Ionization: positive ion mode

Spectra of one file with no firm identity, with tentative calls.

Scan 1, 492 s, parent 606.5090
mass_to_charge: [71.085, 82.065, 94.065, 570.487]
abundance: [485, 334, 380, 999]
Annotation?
C37H68NO5+; most likely C37H67NO5 as [M+H]+. No structure assigned. A better scan would help confirm this. Confidence 0.70.

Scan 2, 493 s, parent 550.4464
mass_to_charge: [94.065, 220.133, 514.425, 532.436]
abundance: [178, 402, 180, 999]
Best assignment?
Peaks explained: 532.436 C33H58NO4+, 514.425 C33H56NO3+, 220.133 C13H18NO2+, 94.065 C6H8N+. C33H60NO5+; most likely C33H59NO5 as [M+H]+. No structure assigned. Confidence 0.75.
Candidates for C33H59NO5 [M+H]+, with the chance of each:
  CCCCCCCC(O)CCCCCCC(C(=O)O)C(O)CCC1(O)CCCC1CC1=NC=C(CCCC)C1 (in silico) (0.08)
  CCCCCCCC(O)CCCCCCC(C(=O)O)C(O)CCC1(O)CCC(CC2=C(CCCC)CN=C2)C1 (in silico) (0.03)
  none of these (0.89)

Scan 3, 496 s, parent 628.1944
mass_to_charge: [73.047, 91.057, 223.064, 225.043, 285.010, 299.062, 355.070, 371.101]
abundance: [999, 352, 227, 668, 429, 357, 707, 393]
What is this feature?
Reads as siloxane background ion. Confidence 0.95.

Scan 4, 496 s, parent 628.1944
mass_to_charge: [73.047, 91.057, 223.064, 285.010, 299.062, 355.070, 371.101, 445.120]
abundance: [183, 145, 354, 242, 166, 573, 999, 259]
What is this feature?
Reads as siloxane background ion. Confidence 0.95.

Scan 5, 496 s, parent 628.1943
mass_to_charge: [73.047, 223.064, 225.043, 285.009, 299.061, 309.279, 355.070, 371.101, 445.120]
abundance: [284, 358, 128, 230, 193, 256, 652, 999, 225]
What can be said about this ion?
Reads as siloxane background ion. Confidence 0.95.

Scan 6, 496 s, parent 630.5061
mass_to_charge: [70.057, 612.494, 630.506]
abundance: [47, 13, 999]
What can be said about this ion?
Ion formula probably C37H69NNaO5+.

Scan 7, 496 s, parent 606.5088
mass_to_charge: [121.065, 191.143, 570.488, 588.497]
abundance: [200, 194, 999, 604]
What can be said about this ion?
Fragments: 588.497 C37H66NO4+, 570.488 C37H64NO3+, 191.143 C13H19O+, 121.065 C8H9O+. C37H68NO5+; most likely C37H67NO5 as [M+H]+. No structure assigned. Confidence 0.75.

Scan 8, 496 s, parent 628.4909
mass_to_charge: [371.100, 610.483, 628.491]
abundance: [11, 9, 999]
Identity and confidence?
The ion is C37H67NNaO5+. Another ion of the same compound would help confirm this.

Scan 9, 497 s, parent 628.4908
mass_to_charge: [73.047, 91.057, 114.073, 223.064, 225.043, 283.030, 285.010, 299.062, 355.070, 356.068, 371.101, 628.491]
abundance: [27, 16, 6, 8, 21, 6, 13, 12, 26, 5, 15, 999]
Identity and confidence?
Reads as siloxane background ion. Confidence 0.95.

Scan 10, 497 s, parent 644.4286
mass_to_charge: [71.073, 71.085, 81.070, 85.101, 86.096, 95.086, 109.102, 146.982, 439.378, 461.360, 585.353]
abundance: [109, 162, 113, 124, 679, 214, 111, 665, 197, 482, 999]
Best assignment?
Low-mass fragments fit 95.086 C7H11+, 86.096 C5H12N+, 71.085 C5H11+. Possible markers: 86.096 (leucine or isoleucine immonium).

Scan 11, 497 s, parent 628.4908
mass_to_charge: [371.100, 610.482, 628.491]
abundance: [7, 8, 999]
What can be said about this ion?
C37H67NNaO5+; most likely C37H67NO5 as [M+Na]+. No structure assigned. Another ion of the same compound would help confirm this. Confidence 0.77.

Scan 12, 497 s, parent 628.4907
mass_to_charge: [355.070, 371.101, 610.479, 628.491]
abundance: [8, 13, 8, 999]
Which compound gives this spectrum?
The ion is C37H67NNaO5+. Another ion of the same compound would help confirm this.

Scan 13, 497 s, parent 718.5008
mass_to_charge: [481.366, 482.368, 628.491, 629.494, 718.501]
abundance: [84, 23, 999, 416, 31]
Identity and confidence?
Ion formula probably C36H74NNaO9P+. Another ion of the same compound would help confirm this. Confidence 0.51.

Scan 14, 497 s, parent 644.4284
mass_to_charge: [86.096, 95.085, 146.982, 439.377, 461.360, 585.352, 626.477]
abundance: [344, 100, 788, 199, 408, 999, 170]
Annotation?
C32H64NNaO8P+; most likely C32H64NO8P as [M+Na]+. No structure assigned. Another ion of the same compound would help confirm this. Confidence 0.75.

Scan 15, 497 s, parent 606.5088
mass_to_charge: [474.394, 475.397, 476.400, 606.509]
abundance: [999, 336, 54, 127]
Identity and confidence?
C37H68NO5+; most likely C37H67NO5 as [M+H]+. No structure assigned. A better scan would help confirm this. Confidence 0.70.

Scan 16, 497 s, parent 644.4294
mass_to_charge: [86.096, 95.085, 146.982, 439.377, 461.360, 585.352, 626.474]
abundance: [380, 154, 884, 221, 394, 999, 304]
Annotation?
Low-mass fragments fit 95.085 C7H11+, 86.096 C5H12N+. Possible markers: 86.096 (leucine or isoleucine immonium).

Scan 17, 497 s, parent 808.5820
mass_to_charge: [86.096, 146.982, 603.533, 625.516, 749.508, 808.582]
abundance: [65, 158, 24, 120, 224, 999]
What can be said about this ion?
Fragment formulas: 749.508 C41H75NaO8P+, 146.982 C2H5NaO4P+, 86.096 C5H12N+. C44H84NNaO8P+; most likely C44H84NO8P as [M+Na]+. No structure assigned. Class: Glycerophospholipids. Confidence 0.71.

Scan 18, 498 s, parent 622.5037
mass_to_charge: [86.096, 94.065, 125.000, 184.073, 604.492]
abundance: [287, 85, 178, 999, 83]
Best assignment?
Low-mass fragments fit 94.065 C6H8N+, 86.096 C5H12N+.

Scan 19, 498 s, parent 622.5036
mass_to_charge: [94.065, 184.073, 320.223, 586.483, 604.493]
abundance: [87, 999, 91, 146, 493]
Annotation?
Losses from the precursor: H2O to 604.493, 2 H2O to 586.483. Low-mass fragments fit 94.065 C6H8N+.

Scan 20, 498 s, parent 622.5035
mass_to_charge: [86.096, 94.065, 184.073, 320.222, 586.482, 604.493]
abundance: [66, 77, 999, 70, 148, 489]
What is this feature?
Losses from the precursor: H2O to 604.493, 2 H2O to 586.482. Low-mass fragments fit 94.065 C6H8N+, 86.096 C5H12N+.

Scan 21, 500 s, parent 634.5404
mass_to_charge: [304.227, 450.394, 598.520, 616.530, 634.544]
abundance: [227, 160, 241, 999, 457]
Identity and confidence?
C39H72NO5+; most likely C39H71NO5 as [M+H]+. No structure assigned. Confidence 0.85.

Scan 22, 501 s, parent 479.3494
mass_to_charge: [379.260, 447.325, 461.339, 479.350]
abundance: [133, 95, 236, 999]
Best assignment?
Fragments: 461.339 C30H46NaO2+, 379.260 C24H36NaO2+. Ion formula probably C30H48NaO3+. Confidence 0.72.
